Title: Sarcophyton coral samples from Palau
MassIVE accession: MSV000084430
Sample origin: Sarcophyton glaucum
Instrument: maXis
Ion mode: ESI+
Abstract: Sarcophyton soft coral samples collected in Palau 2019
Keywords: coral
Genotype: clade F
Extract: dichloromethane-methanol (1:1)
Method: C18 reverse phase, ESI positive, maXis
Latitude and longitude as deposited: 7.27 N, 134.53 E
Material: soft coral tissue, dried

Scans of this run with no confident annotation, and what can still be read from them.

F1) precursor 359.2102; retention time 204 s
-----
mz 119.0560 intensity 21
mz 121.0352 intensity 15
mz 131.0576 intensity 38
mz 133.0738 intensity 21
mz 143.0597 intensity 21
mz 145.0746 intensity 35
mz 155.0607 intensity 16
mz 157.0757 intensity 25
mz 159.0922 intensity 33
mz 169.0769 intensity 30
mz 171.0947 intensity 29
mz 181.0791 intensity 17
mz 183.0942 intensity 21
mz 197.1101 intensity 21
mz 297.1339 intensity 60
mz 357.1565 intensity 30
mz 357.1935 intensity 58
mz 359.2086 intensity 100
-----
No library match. Formula: undetermined. Small ions: 157.0757 C10H9N2+, 155.0607 C10H7N2+.

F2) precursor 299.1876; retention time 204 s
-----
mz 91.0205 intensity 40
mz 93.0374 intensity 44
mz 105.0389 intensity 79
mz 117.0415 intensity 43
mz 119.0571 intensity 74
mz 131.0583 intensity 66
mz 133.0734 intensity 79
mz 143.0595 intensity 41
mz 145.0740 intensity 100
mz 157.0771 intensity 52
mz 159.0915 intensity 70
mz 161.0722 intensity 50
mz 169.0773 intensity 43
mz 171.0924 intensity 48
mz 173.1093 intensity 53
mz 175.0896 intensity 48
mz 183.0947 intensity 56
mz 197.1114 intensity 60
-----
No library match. Formula: undetermined.

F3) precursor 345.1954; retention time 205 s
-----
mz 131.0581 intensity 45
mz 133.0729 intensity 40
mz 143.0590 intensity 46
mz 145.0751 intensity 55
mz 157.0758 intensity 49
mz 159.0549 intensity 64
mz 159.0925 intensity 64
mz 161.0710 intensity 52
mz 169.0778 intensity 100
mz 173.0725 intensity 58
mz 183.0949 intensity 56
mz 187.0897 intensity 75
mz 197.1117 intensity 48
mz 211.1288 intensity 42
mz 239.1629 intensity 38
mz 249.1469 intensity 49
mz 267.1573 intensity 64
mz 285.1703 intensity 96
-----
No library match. Formula: undetermined. Small ions: 157.0758 C10H9N2+.

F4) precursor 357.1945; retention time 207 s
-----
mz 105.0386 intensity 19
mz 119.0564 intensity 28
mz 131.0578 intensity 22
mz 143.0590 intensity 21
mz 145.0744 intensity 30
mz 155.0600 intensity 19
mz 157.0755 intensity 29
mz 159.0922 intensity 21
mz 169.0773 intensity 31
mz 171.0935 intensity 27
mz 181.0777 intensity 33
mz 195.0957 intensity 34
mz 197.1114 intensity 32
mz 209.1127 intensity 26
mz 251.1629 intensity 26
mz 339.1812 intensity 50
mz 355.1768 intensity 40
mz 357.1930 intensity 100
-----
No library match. Formula: undetermined. Small ions: 157.0755 C10H9N2+.

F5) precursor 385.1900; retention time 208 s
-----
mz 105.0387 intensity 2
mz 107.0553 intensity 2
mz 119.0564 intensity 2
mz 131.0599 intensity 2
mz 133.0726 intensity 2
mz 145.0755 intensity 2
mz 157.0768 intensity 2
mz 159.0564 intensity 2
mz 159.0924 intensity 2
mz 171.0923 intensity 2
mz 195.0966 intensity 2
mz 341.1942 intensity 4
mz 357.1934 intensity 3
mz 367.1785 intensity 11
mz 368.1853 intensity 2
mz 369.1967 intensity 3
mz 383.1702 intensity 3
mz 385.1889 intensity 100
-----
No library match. Formula: undetermined. Mass differences fit H2O to 367.1785, CO to 357.1934. Small ions: 171.0923 C11H11N2+, 145.0755 C9H9N2+, 131.0599 C8H7N2+.

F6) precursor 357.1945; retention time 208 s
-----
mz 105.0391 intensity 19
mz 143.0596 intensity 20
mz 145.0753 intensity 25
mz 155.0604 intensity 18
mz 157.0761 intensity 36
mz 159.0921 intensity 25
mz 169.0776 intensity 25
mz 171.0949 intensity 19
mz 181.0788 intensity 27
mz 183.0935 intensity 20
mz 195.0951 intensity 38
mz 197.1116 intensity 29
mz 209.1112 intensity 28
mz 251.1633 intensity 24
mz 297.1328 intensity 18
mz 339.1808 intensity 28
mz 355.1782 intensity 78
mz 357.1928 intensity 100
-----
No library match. Formula: undetermined. Small ions: 157.0761 C10H9N2+.

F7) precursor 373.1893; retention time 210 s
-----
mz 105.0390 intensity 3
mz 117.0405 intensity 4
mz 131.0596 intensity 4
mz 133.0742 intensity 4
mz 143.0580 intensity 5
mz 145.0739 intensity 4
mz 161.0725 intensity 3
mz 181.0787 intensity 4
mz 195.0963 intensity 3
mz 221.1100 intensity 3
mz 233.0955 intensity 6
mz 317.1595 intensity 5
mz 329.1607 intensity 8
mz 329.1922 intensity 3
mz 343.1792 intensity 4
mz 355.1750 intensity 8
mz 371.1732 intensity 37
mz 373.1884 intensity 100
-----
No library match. Formula: undetermined. Mass differences fit CH2O to 343.1792.

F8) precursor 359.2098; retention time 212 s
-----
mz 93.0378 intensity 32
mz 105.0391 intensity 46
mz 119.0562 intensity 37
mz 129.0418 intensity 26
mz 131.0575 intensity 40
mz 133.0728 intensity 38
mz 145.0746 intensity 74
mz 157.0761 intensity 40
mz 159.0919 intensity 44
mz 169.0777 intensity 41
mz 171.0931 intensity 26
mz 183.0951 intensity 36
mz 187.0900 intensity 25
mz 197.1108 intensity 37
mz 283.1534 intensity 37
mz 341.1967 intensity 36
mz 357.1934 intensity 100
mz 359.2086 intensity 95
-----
Ion formula probably C22H28N2NaO+. Another ion of the same compound would help confirm this.
